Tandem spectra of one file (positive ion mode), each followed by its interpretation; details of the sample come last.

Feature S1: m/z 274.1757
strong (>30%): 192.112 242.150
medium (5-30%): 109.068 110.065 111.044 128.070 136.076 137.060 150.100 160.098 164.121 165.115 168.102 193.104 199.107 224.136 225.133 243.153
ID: Small ions: 111.044 C6H7O2+. Tentative formulas, best first: C12H24N3O4+, score 0.17. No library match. Elutes at 137 s.

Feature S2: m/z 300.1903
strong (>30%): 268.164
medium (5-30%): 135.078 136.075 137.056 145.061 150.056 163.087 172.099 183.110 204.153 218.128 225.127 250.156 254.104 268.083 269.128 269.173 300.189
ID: Neutral losses: CH4O to 268.164. Tentative formulas, best first: C14H26N3O4+, score 0.32. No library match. Elutes at 177 s.

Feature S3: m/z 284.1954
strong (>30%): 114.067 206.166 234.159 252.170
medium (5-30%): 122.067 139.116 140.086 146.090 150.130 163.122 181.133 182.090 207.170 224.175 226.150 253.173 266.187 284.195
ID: Likely formula C14H25N3O3 ([M+H]+, ion C14H26N3O3+). Elutes at 201 s.
Annotated peaks: m/z 163.122 C10H15N2+ | m/z 181.133 C10H17N2O+ | m/z 182.090 C8H12N3O2+ | m/z 234.159 C13H20N3O+ (loss of CH6O2) | m/z 252.170 C13H22N3O2+ (loss of CH4O) | m/z 284.195 C14H26N3O3+ precursor

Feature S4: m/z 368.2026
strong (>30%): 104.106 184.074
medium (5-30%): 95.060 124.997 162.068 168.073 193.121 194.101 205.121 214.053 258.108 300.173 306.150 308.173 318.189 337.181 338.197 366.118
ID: Small ions: 104.106 C5H14NO+, 95.060 C5H7N2+. Often a marker: 104.106 (choline); isomers are possible. No confident formula. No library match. Elutes at 208 s.

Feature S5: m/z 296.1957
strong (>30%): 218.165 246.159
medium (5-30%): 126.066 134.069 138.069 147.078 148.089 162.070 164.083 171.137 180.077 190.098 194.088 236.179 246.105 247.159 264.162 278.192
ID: Ion formula probably C15H26N3O3+. This scan alone may not settle the call. Elutes at 219 s.
Annotated peaks: m/z 147.078 C8H9N3+• | m/z 171.137 C10H19O2+ | m/z 190.098 C12H14O2+• | m/z 218.165 C13H20N3+ (loss of C2H6O3) | m/z 246.159 C14H20N3O+ (loss of CH6O2)

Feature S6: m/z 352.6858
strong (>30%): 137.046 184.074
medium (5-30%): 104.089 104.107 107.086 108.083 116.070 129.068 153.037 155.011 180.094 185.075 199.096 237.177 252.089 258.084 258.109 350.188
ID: Small ions: 116.070 C5H10NO2+, 107.086 C8H11+, 104.107 C5H14NO+. Often a marker: 104.107 (choline); isomers are possible. No confident formula. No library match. Elutes at 223 s.

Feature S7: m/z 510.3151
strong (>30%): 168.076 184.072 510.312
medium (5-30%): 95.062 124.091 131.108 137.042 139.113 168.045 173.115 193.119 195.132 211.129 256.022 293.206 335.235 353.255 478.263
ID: Tentative formulas, best first: C26H44N3O7+, score 0.09. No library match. Elutes at 254 s.

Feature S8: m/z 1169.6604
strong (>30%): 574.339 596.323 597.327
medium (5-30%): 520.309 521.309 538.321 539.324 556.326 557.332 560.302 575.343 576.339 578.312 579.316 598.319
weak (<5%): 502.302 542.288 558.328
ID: Ion formula probably C58H102N2NaO16S2+. This ion alone may not settle the call. Some main peaks are unassigned, so the spectrum may be mixed. Elutes at 271 s.

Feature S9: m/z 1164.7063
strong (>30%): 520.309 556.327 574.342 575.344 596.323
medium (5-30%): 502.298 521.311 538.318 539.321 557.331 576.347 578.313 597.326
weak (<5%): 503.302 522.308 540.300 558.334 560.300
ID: Composition C58H106N3O16S2+; not identified further. This ion alone may not settle the call. Some main peaks are unassigned, so the spectrum may be mixed. Elutes at 272 s.

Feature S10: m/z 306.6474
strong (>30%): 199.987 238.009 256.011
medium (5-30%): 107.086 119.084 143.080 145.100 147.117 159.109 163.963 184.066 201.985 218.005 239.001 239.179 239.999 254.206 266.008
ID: No confident formula. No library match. Elutes at 273 s.

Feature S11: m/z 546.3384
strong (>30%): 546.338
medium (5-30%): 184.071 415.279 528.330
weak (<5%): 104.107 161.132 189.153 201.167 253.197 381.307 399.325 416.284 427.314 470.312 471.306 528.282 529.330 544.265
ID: Neutral losses: C2H5NO2 to 471.306. Small ions: 161.132 C12H17+, 104.107 C5H14NO+. No confident formula. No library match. Elutes at 286 s.

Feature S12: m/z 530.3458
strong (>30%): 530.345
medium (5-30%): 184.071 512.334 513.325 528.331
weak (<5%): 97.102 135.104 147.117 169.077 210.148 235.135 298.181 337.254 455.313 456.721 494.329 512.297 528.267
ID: Neutral losses: H2O to 512.334, C2H5NO2 to 455.313. Small ions: 147.117 C11H15+. Tentative formulas, best first: C28H52NO6S+, score 0.14. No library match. Elutes at 317 s.

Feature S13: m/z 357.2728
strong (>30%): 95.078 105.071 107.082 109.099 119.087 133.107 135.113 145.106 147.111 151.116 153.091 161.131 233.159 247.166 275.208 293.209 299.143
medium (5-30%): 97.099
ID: Small ions: 161.131 C12H17+, 147.111 C6H15N2O2+, 145.106 C5H13N4O+. Tentative formulas, best first: C19H37N2O4+, score 0.09. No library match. Elutes at 337 s.

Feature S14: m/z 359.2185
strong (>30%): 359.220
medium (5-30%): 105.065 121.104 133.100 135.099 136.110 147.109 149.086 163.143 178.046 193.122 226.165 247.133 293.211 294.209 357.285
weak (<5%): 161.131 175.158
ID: Ion formula probably C20H32NaO4+. This scan alone may not settle the call. Elutes at 340 s.

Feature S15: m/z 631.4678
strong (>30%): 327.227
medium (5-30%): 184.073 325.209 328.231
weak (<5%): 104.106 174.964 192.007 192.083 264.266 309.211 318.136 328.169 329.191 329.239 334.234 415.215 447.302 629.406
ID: Ion formula probably C40H64NaO4+. Elutes at 403 s.
Annotated peaks: m/z 327.227 C20H32NaO2+

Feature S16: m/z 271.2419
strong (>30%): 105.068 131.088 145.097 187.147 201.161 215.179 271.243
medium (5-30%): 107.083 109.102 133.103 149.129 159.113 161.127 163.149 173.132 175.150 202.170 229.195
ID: Neutral losses: C3H6 to 229.195, C4H8 to 215.179. Small ions: 173.132 C13H17+. No confident formula. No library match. Elutes at 462 s.

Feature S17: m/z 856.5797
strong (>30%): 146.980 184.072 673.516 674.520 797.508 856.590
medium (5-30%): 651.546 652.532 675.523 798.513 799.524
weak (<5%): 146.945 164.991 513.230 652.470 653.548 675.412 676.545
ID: A weak lead: PC 40:6, C48H84NO8P, [M+Na]+. Elutes at 496 s.
Annotated peaks: m/z 146.945 CHNaO5P+ | m/z 146.980 C2H5NaO4P+ | m/z 164.991 C2H7NaO5P+ | m/z 652.532 C37H76NNaO4P+ | m/z 797.508 C45H75NaO8P+ (loss of C3H9N) | m/z 799.524 C45H77NaO8P+ (loss of C3H7N)

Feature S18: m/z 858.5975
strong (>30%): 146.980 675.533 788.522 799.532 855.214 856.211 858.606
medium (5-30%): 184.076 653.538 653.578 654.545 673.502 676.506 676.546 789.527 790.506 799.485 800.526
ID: Ion formula probably C48H86NNaO8P+. Class: Glycerophospholipids. Elutes at 563 s.
Annotated peaks: m/z 146.980 C2H5NaO4P+ | m/z 654.545 C42H72NO4+ | m/z 788.522 C44H78NaO8P+• | m/z 789.527 C43H77NNaO8P+• | m/z 800.526 C45H78NaO8P+•

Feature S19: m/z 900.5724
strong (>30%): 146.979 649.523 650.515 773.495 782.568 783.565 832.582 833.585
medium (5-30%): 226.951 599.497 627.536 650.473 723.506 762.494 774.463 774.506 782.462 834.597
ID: Ion formula probably C49H84NNaO10P+. This ion alone may not settle the call. Elutes at 582 s.
Annotated peaks: m/z 146.979 C3HNO6+• | m/z 833.585 C48H84NO8P+•

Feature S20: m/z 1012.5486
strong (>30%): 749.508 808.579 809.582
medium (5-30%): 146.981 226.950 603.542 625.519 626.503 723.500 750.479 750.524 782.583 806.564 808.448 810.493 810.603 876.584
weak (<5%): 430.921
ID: Ion formula probably C53H84NNaO14P+. Elutes at 650 s.
Annotated peaks: m/z 146.981 C2H5NaO4P+ | m/z 808.579 C51H79NNaO5+
Structure candidates for C53H84NO14P [M+Na]+, most likely first: Ridaforolimus, COC1CC2CCC(C)C(O)(O2)C(=O)C(=O)N2CCCCC2C(=O)OC(C(C)CC2CCC(OP(C)(C)=O)C(OC)C2)CC(=O)C(C)C=C(C)C(O)C(OC)C(=O)C(C)CC(C)C=CC=CC=C1C: 0.47 | not listed: 0.53

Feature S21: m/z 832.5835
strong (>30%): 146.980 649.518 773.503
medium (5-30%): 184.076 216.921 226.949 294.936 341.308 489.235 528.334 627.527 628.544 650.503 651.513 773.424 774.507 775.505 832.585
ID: Ion formula probably C46H84NNaO8P+. Class: Glycerophospholipids. Elutes at 678 s.
Annotated peaks: m/z 146.980 C2H5NaO4P+ | m/z 489.235 C25H39NaO6P+ | m/z 649.518 C43H69O4+ | m/z 773.503 C43H75NaO8P+ (loss of C3H9N) | m/z 774.507 C43H76NaO8P+• | m/z 832.585 C46H84NNaO8P+ precursor

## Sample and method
Source given for the study: animalia
Mass spectrometer: maXis
Preparation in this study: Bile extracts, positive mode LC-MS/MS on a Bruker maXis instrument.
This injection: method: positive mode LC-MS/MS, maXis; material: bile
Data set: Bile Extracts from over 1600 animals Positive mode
